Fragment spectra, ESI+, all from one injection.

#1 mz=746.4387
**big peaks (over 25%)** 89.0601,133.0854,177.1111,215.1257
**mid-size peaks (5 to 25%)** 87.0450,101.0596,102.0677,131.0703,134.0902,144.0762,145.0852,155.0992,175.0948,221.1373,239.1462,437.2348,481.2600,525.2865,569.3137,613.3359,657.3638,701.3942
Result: By mass alone: 144.0762 C5H10N3O2+, 89.0601 C4H9O2+, 87.0450 C4H7O2+. Commonly read as 89.0601 (polyethylene glycol unit), though other structures fit. Observed at 317 s.

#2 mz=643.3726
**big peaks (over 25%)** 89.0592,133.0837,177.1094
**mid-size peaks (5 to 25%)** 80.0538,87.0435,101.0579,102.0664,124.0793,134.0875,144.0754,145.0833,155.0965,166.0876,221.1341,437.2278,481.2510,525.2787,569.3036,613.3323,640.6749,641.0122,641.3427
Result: By mass alone: 89.0592 C4H9O2+, 87.0435 C4H7O2+. Commonly read as 89.0592 (polyethylene glycol unit), though other structures fit. Observed at 318 s.

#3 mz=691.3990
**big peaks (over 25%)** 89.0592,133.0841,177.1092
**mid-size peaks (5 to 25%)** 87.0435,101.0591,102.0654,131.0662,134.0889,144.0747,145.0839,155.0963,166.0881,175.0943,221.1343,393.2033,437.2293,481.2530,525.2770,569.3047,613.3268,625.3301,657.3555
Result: By mass alone: 89.0592 C4H9O2+, 87.0435 C4H7O2+. Commonly read as 89.0592 (polyethylene glycol unit), though other structures fit. Observed at 318 s.

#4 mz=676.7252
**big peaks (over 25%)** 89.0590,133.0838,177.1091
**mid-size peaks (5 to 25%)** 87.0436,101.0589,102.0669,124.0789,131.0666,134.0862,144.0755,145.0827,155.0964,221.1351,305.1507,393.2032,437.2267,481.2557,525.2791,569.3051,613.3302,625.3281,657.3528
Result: By mass alone: 89.0590 C4H9O2+, 87.0436 C4H7O2+. Commonly read as 89.0590 (polyethylene glycol unit), though other structures fit. Observed at 318 s.

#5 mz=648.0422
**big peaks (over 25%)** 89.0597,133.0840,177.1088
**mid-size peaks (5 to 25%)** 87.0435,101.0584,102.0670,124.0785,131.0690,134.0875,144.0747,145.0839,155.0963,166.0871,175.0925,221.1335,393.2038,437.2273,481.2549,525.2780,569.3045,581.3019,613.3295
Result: By mass alone: 89.0597 C4H9O2+, 87.0435 C4H7O2+. Commonly read as 89.0597 (polyethylene glycol unit), though other structures fit. Observed at 319 s.

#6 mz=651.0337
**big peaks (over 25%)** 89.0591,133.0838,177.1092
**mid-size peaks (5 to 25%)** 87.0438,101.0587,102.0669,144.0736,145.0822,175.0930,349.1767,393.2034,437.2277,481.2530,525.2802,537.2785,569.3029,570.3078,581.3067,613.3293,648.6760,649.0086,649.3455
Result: By mass alone: 89.0591 C4H9O2+, 87.0438 C4H7O2+. Commonly read as 89.0591 (polyethylene glycol unit), though other structures fit. Observed at 319 s.

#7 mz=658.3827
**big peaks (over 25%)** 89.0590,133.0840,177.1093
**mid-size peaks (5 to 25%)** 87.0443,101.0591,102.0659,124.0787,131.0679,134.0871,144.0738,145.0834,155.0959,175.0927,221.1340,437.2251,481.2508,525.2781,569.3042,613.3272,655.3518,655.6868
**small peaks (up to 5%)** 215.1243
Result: By mass alone: 102.0659 C3H8N3O+, 89.0590 C4H9O2+, 87.0443 C4H7O2+. Commonly read as 89.0590 (polyethylene glycol unit), though other structures fit. Observed at 320 s.

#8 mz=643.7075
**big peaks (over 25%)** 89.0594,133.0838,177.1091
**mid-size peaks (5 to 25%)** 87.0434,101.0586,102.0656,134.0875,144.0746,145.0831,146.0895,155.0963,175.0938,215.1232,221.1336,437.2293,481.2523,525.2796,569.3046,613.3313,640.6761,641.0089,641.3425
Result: By mass alone: 102.0656 C3H8N3O+, 89.0594 C4H9O2+, 87.0434 C4H7O2+. Commonly read as 89.0594 (polyethylene glycol unit), though other structures fit. Observed at 320 s.

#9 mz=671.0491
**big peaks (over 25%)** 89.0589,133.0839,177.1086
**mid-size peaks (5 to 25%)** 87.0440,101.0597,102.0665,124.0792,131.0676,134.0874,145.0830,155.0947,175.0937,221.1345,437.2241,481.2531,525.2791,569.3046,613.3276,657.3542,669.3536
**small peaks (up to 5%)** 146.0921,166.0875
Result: By mass alone: 89.0589 C4H9O2+, 87.0440 C4H7O2+. Commonly read as 89.0589 (polyethylene glycol unit), though other structures fit. Observed at 320 s.

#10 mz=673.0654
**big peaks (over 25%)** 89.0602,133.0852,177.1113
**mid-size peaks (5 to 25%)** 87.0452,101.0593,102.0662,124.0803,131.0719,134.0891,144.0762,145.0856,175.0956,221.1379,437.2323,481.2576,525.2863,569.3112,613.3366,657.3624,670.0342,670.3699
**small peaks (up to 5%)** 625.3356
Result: By mass alone: 144.0762 C5H10N3O2+, 89.0602 C4H9O2+, 87.0452 C4H7O2+. Commonly read as 89.0602 (polyethylene glycol unit), though other structures fit. Observed at 321 s.

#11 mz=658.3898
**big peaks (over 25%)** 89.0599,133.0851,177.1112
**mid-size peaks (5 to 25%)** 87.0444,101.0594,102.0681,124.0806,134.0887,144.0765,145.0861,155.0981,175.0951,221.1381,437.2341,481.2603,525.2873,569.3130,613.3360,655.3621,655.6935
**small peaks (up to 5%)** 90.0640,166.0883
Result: Neutral losses: C2H7N to 613.3360. By mass alone: 144.0765 C5H10N3O2+, 89.0599 C4H9O2+, 87.0444 C4H7O2+. Commonly read as 89.0599 (polyethylene glycol unit), though other structures fit. Observed at 321 s.

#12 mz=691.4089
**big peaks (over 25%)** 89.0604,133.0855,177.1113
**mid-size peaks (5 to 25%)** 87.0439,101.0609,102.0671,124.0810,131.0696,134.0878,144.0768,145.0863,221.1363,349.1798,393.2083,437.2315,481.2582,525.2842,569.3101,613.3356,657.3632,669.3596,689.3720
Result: By mass alone: 144.0768 C5H10N3O2+, 101.0609 C5H9O2+, 89.0604 C4H9O2+, 87.0439 C4H7O2+. Commonly read as 89.0604 (polyethylene glycol unit), though other structures fit. Observed at 322 s.

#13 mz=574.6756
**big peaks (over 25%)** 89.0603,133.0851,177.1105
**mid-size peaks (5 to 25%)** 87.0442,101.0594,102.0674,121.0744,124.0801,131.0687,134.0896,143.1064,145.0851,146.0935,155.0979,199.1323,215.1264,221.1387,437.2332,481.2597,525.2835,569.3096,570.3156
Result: By mass alone: 89.0603 C4H9O2+, 87.0442 C4H7O2+. Commonly read as 89.0603 (polyethylene glycol unit), though other structures fit. Observed at 322 s.

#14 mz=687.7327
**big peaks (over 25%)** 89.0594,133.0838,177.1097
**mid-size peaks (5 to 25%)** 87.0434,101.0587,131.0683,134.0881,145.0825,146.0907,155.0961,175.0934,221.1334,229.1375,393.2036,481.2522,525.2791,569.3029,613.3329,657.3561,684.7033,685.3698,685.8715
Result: By mass alone: 89.0594 C4H9O2+, 87.0434 C4H7O2+. Commonly read as 89.0594 (polyethylene glycol unit), though other structures fit. Observed at 323 s.

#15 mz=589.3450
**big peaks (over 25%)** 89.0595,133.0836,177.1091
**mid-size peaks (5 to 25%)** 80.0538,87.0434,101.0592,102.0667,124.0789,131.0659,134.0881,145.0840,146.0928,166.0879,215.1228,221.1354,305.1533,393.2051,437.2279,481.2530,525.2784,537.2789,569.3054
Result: By mass alone: 89.0595 C4H9O2+, 87.0434 C4H7O2+. Commonly read as 89.0595 (polyethylene glycol unit), though other structures fit. Observed at 323 s.

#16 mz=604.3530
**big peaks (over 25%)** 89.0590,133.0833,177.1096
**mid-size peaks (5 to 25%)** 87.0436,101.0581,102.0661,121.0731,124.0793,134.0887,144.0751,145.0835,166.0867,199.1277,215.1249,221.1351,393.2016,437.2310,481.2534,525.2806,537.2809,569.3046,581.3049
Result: By mass alone: 102.0661 C3H8N3O+, 89.0590 C4H9O2+, 87.0436 C4H7O2+. Commonly read as 89.0590 (polyethylene glycol unit), though other structures fit. Observed at 324 s.

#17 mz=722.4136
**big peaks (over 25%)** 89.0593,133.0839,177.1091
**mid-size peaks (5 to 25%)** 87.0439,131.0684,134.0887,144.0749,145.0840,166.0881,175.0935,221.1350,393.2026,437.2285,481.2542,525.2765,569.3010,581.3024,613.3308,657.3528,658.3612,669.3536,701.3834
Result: Ion formula probably C34H56N7O10+. This spectrum alone may not be enough to confirm it. Estimated probability 0.61. Observed at 324 s.

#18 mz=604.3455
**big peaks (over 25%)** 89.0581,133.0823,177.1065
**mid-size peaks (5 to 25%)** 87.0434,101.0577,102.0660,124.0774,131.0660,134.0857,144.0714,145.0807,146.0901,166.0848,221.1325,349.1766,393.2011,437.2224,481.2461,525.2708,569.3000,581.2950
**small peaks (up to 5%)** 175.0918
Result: By mass alone: 102.0660 C3H8N3O+, 87.0434 C4H7O2+. Observed at 325 s.

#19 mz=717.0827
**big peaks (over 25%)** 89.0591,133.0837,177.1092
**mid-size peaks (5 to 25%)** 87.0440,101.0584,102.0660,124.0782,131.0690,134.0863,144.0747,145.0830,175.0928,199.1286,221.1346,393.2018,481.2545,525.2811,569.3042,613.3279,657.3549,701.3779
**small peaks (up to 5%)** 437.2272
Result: By mass alone: 102.0660 C3H8N3O+, 89.0591 C4H9O2+, 87.0440 C4H7O2+. Commonly read as 89.0591 (polyethylene glycol unit), though other structures fit. Observed at 326 s.

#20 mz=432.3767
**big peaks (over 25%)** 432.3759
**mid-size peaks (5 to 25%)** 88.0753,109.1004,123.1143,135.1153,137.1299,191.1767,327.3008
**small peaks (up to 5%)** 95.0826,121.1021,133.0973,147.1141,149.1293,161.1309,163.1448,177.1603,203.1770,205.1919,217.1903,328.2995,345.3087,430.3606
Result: By mass alone: 121.1021 C9H13+, 88.0753 C4H10NO+. Observed at 326 s.

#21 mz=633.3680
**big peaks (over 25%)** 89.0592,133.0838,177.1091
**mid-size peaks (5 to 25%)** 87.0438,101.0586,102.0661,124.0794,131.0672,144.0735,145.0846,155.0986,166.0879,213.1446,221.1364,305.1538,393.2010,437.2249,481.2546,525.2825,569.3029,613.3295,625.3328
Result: By mass alone: 102.0661 C3H8N3O+, 89.0592 C4H9O2+, 87.0438 C4H7O2+. Commonly read as 89.0592 (polyethylene glycol unit), though other structures fit. Observed at 327 s.

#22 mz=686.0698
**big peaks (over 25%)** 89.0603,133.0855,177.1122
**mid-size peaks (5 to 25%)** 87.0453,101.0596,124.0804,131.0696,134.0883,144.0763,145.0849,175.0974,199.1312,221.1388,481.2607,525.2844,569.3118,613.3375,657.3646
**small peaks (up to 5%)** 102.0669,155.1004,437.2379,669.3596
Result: By mass alone: 144.0763 C5H10N3O2+, 89.0603 C4H9O2+, 87.0453 C4H7O2+. Commonly read as 89.0603 (polyethylene glycol unit), though other structures fit. Observed at 328 s.

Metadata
Source given for the study: food metagenome
Acquired on: maXis
Study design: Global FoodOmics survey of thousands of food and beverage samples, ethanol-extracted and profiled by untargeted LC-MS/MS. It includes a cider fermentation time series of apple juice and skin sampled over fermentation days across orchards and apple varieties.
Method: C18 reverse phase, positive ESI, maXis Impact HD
Extract: ethanol-water
Dataset: GFOP - Food - Plate1-26;28
